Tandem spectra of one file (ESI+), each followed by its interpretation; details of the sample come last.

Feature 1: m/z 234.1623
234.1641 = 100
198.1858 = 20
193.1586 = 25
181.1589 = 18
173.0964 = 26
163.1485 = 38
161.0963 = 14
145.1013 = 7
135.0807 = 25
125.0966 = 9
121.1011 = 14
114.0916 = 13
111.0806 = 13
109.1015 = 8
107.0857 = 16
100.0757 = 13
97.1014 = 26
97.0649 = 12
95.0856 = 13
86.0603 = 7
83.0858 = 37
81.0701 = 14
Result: Precursor loses HCl to 198.1858. Small ions: 163.1485 C12H19+, 135.0807 C9H11O+, 125.0966 C8H13O+, 114.0916 C6H12NO+, 100.0757 C5H10NO+, 97.1014 C7H13+, 83.0858 C6H11+, 81.0701 C6H9+. It comes off at 9.8 min.

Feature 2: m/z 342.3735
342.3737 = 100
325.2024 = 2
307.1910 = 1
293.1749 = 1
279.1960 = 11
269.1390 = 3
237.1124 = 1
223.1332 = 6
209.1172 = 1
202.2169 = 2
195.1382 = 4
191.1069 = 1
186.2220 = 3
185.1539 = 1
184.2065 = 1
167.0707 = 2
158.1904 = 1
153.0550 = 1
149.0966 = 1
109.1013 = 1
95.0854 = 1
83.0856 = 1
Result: Tentative composition C22H48NO+. This spectrum alone may not be enough to confirm it. It comes off at 9.9 min.

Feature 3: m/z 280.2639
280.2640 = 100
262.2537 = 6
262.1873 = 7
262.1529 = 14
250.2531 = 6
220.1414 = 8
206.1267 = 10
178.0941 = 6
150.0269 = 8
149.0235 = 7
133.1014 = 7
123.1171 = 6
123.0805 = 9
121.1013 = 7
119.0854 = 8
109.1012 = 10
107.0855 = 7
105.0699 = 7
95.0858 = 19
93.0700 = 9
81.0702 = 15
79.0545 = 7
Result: Tentative composition C18H34NO+. May be an in-source fragment. (p = 0.83). It comes off at 9.9 min.

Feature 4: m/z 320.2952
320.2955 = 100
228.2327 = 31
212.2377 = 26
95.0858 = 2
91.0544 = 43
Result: Main product ions: 228.2327 C14H30NO+, 91.0544 C7H7+. Likely formula C21H38NO ([M]+, ion C21H38NO+). (p = 0.86). It comes off at 9.9 min.
Chance of each structure for C21H38NO [M]+: benzyl-(2-hydroxydodecyl)-dimethylazanium, CCCCCCCCCCC(O)C[N+](C)(C)Cc1ccccc1: 0.41 | other: 0.59

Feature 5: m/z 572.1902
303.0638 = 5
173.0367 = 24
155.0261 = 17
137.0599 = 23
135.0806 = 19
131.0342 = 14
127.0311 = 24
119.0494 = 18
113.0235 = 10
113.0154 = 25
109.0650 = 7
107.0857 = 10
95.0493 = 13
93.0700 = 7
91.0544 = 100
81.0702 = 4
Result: Candidate ion formulas, none certain: C25H35NO12P+, score 0.32. Small ions: 137.0599 C8H9O2+, 135.0806 C9H11O+, 131.0342 C5H7O4+, 113.0235 C5H5O3+, 107.0857 C8H11+, 95.0493 C6H7O+, 93.0700 C7H9+, 91.0544 C7H7+. Often a marker: 91.0544 (benzyl or tropylium); isomers are possible. It comes off at 9.9 min.

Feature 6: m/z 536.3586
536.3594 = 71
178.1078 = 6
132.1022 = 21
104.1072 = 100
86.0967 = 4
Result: [M+H]+ of C30H49NO7; probably LDGCC 20:5, CCC=CCC=CCC=CCC=CCC=CCCCC(=O)OCC(O)COC(OCC[N+](C)(C)C)C(=O)[O-] or a near isomer. This scan alone may not settle the call. (p = 0.72). It comes off at 10.0 min.
Chance of each structure for C30H49NO7 [M+H]+: LDGCC 20:5, CCC=CCC=CCC=CCC=CCC=CCCCC(=O)OCC(O)COC(OCC[N+](C)(C)C)C(=O)[O-]: 0.22 | other: 0.78

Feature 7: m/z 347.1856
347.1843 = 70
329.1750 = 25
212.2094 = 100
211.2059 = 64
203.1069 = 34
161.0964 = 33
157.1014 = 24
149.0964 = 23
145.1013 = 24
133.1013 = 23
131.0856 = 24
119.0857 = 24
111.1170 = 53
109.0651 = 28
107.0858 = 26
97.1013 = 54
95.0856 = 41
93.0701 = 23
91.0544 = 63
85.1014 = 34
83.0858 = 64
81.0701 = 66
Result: The ion is C20H27O5+. This scan alone may not settle the call. (p = 0.96). It comes off at 10.0 min.

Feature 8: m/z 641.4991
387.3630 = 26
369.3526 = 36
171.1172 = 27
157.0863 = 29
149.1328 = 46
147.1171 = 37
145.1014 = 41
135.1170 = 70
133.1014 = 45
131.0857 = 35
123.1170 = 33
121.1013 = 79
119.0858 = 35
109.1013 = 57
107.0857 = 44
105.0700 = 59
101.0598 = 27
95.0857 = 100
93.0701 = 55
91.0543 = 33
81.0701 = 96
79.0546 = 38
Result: Likely formula C37H68O8 ([M+H]+, ion C37H69O8+). (p = 0.89). It comes off at 10.0 min.

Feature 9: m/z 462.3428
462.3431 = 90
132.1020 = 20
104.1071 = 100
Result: Tentatively LDGCC 14:0, CCCCCCCCCCCCCC(=O)OCC(O)COC(OCC[N+](C)(C)C)C(=O)[O-] or a related isomer (C24H47NO7, [M+H]+). (p = 0.63). It comes off at 10.0 min.
Chance of each structure for C24H47NO7 [M+H]+: LDGCC 14:0, CCCCCCCCCCCCCC(=O)OCC(O)COC(OCC[N+](C)(C)C)C(=O)[O-]: 0.63 | other: 0.37

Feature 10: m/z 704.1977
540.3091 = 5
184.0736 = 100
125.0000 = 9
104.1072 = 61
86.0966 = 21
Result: Small ions: 104.1072 C5H14NO+, 86.0966 C5H12N+. Often a marker: 104.1072 (choline); isomers are possible. It comes off at 10.0 min.

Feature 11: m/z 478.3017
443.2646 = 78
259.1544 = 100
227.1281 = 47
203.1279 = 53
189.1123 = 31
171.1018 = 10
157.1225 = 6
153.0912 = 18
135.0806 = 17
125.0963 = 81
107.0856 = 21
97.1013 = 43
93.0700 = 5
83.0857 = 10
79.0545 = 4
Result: Tentative composition C23H44NO9+. It comes off at 10.1 min.

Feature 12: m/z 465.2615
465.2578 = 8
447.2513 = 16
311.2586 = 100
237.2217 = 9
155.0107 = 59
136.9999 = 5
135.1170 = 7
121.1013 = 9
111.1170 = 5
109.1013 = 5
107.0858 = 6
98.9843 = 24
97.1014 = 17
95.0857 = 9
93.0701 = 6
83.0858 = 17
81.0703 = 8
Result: Fragment formulas: 311.2586 C19H35O3+, 155.0107 C3H8O5P+, 98.9843 H4O4P+, 83.0858 C6H11+. Tentative composition C22H42O8P+. (p = 0.81). It comes off at 10.1 min.

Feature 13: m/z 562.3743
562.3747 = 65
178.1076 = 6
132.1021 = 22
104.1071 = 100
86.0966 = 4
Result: Tentatively LDGCC 22:6, CCC=CCC=CCC=CCC=CCC=CCC=CCCC(=O)OCC(O)COC(OCC[N+](C)(C)C)C(=O)[O-] or a related isomer (C32H51NO7, [M+H]+). Class: Glycerolipids. (p = 0.66). It comes off at 10.2 min.
Chance of each structure for C32H51NO7 [M+H]+: LDGCC 22:6, CCC=CCC=CCC=CCC=CCC=CCC=CCCC(=O)OCC(O)COC(OCC[N+](C)(C)C)C(=O)[O-]: 0.66 | CCC=CCC=CCC=CCC=CCC=CCC=CCCC(=O)OC(CO)COC(OCC[N+](C)(C)C)C(=O)[O-] (in silico): 0.03 | other: 0.31

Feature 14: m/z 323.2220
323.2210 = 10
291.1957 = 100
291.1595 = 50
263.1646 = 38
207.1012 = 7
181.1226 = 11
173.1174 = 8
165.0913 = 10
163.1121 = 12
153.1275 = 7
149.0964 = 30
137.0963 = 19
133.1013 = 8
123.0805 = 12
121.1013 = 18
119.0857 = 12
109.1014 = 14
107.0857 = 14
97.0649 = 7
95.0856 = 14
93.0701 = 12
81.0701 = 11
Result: Tentatively the lipid FA 18:4;O2 methyl ester (C19H30O4, [M+H]+). (p = 0.54). It comes off at 10.2 min.

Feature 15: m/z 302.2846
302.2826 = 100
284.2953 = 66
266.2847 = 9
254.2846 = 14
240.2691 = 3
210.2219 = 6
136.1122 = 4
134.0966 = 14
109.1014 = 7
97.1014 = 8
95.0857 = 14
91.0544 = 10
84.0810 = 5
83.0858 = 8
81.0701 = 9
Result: Small ions: 134.0966 C9H12N+, 109.1014 C8H13+, 97.1014 C7H13+, 95.0857 C7H11+, 91.0544 C7H7+, 84.0810 C5H10N+, 83.0858 C6H11+, 81.0701 C6H9+. Often a marker: 91.0544 (benzyl or tropylium); isomers are possible. It comes off at 10.2 min.

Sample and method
Source given for the study: environmental samples
Instrument: Q Exactive
Material: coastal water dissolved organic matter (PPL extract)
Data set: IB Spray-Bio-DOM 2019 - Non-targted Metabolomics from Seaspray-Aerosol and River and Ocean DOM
